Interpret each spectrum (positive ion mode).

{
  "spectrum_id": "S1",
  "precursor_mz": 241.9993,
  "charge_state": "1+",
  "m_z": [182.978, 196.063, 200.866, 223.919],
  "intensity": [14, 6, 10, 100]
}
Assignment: Reads as inorganic or metal-containing ion. Elutes at 10.0 min. Energy setting: 35.

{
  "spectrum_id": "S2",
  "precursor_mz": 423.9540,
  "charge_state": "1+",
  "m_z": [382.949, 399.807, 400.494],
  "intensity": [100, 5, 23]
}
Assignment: Reads as inorganic or metal-containing ion. Elutes at 10.0 min. Energy setting: 35.

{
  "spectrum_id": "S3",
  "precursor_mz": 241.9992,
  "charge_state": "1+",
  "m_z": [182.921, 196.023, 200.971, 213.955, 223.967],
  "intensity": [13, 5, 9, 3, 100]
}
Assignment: Reads as inorganic or metal-containing ion. A better scan would help confirm this. Elutes at 10.1 min. Energy setting: 35.

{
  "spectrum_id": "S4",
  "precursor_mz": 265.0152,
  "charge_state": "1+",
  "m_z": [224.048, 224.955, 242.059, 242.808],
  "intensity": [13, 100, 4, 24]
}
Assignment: Reads as inorganic or metal-containing ion. Elutes at 10.1 min. Energy setting: 35.

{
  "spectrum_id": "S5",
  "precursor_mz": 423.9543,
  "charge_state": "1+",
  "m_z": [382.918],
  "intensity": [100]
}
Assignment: Reads as inorganic or metal-containing ion. A better scan would help confirm this. Elutes at 10.1 min. Energy setting: 35.

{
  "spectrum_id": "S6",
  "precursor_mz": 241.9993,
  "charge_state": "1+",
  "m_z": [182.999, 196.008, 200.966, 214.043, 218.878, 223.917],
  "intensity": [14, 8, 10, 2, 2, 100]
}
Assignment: Reads as inorganic or metal-containing ion. Elutes at 10.1 min. Energy setting: 35.

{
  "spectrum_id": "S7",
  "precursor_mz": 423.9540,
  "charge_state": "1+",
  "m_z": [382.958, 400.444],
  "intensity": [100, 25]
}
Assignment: Reads as inorganic or metal-containing ion. Elutes at 10.1 min. Energy setting: 35.

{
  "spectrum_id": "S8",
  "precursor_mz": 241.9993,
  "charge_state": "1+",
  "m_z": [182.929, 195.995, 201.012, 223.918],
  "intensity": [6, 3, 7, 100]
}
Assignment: Reads as inorganic or metal-containing ion. Elutes at 10.1 min. Energy setting: 35.

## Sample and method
Listed for the study as a whole: Petroselinum crispum, blank sample
MS platform: LTQ-FT (Thermo Fisher Scientific)
Run details: treatment: cultivation shelf grown, 34S labeled; cultivar: Paramount; tissue: root
Dataset: LC-MS analysis of parsley
